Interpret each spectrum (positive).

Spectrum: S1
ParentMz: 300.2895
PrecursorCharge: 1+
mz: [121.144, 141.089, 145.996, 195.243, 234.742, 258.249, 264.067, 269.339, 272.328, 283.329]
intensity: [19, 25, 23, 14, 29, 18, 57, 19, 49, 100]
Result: Composition C18H38NO2+; not identified further. Much of the strong signal is not assigned to this ion. It comes off at 24.5 min.

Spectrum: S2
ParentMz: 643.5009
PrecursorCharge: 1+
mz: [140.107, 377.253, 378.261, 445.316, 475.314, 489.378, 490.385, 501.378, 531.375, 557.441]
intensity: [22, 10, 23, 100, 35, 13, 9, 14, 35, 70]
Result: Likely inorganic or metal-containing ion. This scan alone may not settle the call. It comes off at 23.5 min.

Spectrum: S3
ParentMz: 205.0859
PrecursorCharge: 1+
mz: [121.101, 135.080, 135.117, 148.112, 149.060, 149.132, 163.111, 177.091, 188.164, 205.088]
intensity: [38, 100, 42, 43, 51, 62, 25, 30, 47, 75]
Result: Composition C12H13O3+; not identified further. It comes off at 24.3 min.

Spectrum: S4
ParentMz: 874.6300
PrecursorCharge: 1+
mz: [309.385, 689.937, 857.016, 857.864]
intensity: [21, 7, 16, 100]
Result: Best ion formula, uncertain: C51H89NO8P+. Much of the strong signal is not assigned to this ion. It comes off at 24.2 min.

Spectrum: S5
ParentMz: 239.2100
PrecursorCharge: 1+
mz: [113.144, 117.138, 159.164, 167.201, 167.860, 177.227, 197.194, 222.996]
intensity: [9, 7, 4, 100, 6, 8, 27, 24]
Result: Composition C14H27N2O+; not identified further. This scan alone may not settle the call. Much of the strong signal is not assigned to this ion. It comes off at 25.2 min.

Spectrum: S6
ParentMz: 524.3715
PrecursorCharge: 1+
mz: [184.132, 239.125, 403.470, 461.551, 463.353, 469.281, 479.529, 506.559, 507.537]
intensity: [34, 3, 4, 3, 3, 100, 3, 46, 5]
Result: Best ion formula, uncertain: C26H55NO7P+. This scan alone may not settle the call. Much of the strong signal is not assigned to this ion. It comes off at 23.8 min.

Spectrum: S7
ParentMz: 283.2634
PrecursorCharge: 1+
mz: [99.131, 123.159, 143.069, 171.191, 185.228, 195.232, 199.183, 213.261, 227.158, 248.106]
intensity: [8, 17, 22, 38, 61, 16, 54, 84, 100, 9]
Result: Composition C18H35O2+; not identified further. This scan alone may not settle the call. Much of the strong signal is not assigned to this ion. It comes off at 24.1 min.

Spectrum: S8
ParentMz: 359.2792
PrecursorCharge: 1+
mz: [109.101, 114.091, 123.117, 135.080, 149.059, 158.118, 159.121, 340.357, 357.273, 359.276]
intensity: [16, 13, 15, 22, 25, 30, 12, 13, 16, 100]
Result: Small ions: 123.117 C9H15+, 109.101 C8H13+. No formula scored well. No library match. It comes off at 25.2 min.

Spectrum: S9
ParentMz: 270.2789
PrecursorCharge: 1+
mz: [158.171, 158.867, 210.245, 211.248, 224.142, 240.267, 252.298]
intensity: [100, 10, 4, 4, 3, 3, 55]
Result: Best ion formula, uncertain: C17H36NO+. This scan alone may not settle the call. Much of the strong signal is not assigned to this ion. It comes off at 24.6 min.

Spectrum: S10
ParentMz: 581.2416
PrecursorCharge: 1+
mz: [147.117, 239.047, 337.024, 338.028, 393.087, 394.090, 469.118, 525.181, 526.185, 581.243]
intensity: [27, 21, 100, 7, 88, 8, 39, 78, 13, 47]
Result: Mass differences fit C4H8 to 525.181. Small ions: 147.117 C11H15+. No formula scored well. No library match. It comes off at 23.9 min.

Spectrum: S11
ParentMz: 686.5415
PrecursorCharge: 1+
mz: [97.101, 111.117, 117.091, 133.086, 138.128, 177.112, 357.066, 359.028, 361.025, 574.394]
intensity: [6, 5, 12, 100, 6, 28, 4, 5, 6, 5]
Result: Best ion formula, uncertain: C35H76NO11+. It comes off at 25.1 min.
Structure candidates for C35H72O11 [M+NH4]+, most likely first: CCCCCCCCCCCCCCCOCCOCCOCCOCCOCCOCCOCCOCCOCCOCCO: 0.40; other: 0.60
Peak formulas, by exact mass: 177.112 C8H17O4+; 133.086 C6H13O3+; 117.091 C6H13O2+; 111.117 C8H15+; 97.101 C7H13+

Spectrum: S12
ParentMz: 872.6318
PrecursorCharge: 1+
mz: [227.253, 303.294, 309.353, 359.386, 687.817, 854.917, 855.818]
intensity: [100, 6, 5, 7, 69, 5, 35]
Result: Best ion formula, uncertain: C44H90NO15+. This scan alone may not settle the call. Much of the strong signal is not assigned to this ion. It comes off at 25.2 min.

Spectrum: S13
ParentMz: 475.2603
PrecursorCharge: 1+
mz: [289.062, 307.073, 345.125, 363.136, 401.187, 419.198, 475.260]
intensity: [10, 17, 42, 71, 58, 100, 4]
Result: Mass differences fit C4H8 to 419.198. Tentative formulas, best first: C27H40O5P+ (100% of fragment height); C26H39N2O4S+ (98% of fragment height); C29H35N2O4+ (98% of fragment height). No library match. It comes off at 24.4 min.

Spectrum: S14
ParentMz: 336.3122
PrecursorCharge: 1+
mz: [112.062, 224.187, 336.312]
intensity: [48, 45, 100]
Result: [M+H]+ of C19H37N5; best candidate, uncertain: CC(C)(C)CC(C)(C)Nc1ncnc(NC(C)(C)CC(C)(C)C)n1. It comes off at 24.0 min.
Structure candidates for C19H37N5 [M+H]+, most likely first: CC(C)(C)CC(C)(C)Nc1ncnc(NC(C)(C)CC(C)(C)C)n1: 0.51; 2-N,4-N-bis(2-ethylhexyl)-1,3,5-triazine-2,4-diamine, CCCCC(CC)CNc1ncnc(NCC(CC)CCCC)n1: 0.06; CCC(C)(C)C(C)(C)Nc1ncnc(NC(C)(C)C(C)(C)CC)n1: 0.03; other: 0.40
Peak formulas, by exact mass: 336.312 precursor; 224.187 C11H22N5+ (C8H16 lost)

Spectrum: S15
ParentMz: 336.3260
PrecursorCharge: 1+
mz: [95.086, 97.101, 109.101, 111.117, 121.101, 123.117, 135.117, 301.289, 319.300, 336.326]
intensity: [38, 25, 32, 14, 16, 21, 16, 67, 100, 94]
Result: A weak lead: FA 22:2 amide, C22H41NO, [M+H]+. It comes off at 25.1 min.
Peak formulas, by exact mass: 336.326 precursor; 319.300 C22H39O+ (NH3 lost); 301.289 C22H37+ (H2O + NH3 lost); 135.117 C10H15+; 123.117 C9H15+; 121.101 C9H13+; 111.117 C8H15+; 109.101 C8H13+; 97.101 C7H13+; 95.086 C7H11+

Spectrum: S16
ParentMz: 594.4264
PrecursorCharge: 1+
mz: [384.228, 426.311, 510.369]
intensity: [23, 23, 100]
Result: Tentative formulas, best first: C34H61NO5P+ (100% of fragment height). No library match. It comes off at 24.3 min.

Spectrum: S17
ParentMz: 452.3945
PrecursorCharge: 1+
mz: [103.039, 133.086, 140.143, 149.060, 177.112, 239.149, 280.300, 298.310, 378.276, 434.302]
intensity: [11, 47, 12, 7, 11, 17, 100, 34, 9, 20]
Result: Best ion formula, uncertain: C24H54NO6+. It comes off at 24.9 min.

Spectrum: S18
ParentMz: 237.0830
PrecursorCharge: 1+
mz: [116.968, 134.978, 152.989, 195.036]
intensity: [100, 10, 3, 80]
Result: Probably not a sample metabolite as such: calcium adduct ion, CaC8H21O3S+. It comes off at 24.3 min.

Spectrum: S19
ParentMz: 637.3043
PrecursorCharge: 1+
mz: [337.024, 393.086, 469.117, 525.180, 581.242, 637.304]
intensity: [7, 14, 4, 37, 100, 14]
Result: Best ion formula, uncertain: C33H51O8P2+. This ion alone may not settle the call. It comes off at 23.8 min.
Peak formulas, by exact mass: 637.304 precursor; 581.242 C29H43O8P2+ (C4H8 lost); 525.180 C25H35O8P2+ (C8H16 lost); 393.086 C15H23O8P2+; 337.024 C11H15O8P2+

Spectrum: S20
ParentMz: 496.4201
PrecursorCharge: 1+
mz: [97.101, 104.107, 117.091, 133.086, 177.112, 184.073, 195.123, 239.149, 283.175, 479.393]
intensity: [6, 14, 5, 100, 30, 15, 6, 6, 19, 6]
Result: Tentatively 3,6,9,12,15,18-Hexaoxadotriacontan-1-ol, CCCCCCCCCCCCCCOCCOCCOCCOCCOCCOCCO or a related isomer (C26H54O7, [M+NH4]+). It comes off at 24.4 min.
Structure candidates for C26H54O7 [M+NH4]+, most likely first: 3,6,9,12,15,18-Hexaoxadotriacontan-1-ol, CCCCCCCCCCCCCCOCCOCCOCCOCCOCCOCCO: 0.41; CCCCCCCCCCCCC(C)OCCOCCOCCOCCOCCOCCO (in silico): 0.07; other: 0.52
Peak formulas, by exact mass: 479.393 C26H55O7+ (NH3 lost); 283.175 C12H27O7+; 239.149 C10H23O6+; 195.123 C8H19O5+; 117.091 C6H13O2+; 97.101 C7H13+

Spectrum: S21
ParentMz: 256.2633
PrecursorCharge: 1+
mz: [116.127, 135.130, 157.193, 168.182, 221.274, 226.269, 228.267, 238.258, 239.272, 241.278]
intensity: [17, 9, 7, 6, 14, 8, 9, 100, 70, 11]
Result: Best ion formula, uncertain: C16H34NO+. Much of the strong signal is not assigned to this ion. It comes off at 24.5 min.

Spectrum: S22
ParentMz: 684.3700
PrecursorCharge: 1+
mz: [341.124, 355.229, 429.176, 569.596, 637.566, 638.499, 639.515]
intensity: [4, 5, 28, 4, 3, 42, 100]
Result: Likely siloxane background ion. This scan alone may not settle the call. It comes off at 24.1 min.

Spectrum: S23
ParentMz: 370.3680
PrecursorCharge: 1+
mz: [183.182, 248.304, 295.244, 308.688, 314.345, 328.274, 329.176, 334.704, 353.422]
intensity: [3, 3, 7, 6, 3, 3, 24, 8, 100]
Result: Best ion formula, uncertain: C23H48NO2+. This scan alone may not settle the call. Much of the strong signal is not assigned to this ion. It comes off at 24.7 min.

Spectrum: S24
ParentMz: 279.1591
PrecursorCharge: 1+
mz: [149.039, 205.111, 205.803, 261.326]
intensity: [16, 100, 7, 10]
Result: Composition C16H23O4+; not identified further. This scan alone may not settle the call. Much of the strong signal is not assigned to this ion. It comes off at 24.4 min.

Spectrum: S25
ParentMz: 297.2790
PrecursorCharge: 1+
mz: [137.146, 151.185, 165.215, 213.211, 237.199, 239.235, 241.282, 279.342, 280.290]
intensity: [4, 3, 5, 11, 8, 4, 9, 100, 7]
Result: Best ion formula, uncertain: C19H37O2+. This scan alone may not settle the call. Much of the strong signal is not assigned to this ion. It comes off at 25.2 min.

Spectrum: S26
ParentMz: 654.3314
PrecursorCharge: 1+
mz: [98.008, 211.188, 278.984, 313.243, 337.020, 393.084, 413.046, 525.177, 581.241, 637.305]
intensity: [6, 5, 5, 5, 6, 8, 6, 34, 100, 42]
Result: Best ion formula, uncertain: C33H54NO8P2+. It comes off at 23.9 min.
Structure candidates for C33H50O8P2 [M+NH4]+, most likely first: CC(C)(C)c1ccc(OP2(=O)OCC3(CO2)COP(=O)(Oc2ccc(C(C)(C)C)cc2C(C)(C)C)OC3)c(C(C)(C)C)c1: 0.33; other: 0.67
Peak formulas, by exact mass: 637.305 C33H51O8P2+ (NH3 lost); 581.241 C29H43O8P2+ (C4H11N lost); 525.177 C25H35O8P2+ (C8H19N lost); 393.084 C15H23O8P2+

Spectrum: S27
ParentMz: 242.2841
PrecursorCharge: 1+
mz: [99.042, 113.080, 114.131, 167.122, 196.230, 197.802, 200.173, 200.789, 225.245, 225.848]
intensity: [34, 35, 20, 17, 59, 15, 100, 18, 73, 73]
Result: Composition C16H36N+; not identified further. Much of the strong signal is not assigned to this ion. It comes off at 24.4 min.

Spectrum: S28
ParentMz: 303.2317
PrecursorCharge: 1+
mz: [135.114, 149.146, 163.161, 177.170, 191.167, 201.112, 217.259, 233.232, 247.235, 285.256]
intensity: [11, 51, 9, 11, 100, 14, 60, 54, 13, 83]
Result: Composition C20H31O2+; not identified further. This scan alone may not settle the call. Much of the strong signal is not assigned to this ion. It comes off at 25.0 min.

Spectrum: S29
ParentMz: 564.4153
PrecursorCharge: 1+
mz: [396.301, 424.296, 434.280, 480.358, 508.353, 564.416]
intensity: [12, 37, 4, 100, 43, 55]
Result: Best ion formula, uncertain: C35H54N3O3+. It comes off at 24.4 min.
Peak formulas, by exact mass: 564.416 precursor; 508.353 C31H46N3O3+ (C4H8 lost); 480.358 C30H46N3O2+ (C5H8O lost); 424.296 C26H38N3O2+ (C9H16O lost); 396.301 C25H38N3O+ (C10H16O2 lost)

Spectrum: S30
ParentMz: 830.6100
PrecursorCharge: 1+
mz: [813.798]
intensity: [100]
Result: Best ion formula, uncertain: C42H86NO14+. What was isolated is the M+2 isotope of that ion. It comes off at 24.5 min.

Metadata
Organism: Homo sapiens
Acquired on: LTQ Orbitrap Velos
Study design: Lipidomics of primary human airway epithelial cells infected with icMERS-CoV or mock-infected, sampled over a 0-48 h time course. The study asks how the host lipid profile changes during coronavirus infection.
Time: 12 h
Material: primary human airway epithelial cells
Treatment: mock infection
Method: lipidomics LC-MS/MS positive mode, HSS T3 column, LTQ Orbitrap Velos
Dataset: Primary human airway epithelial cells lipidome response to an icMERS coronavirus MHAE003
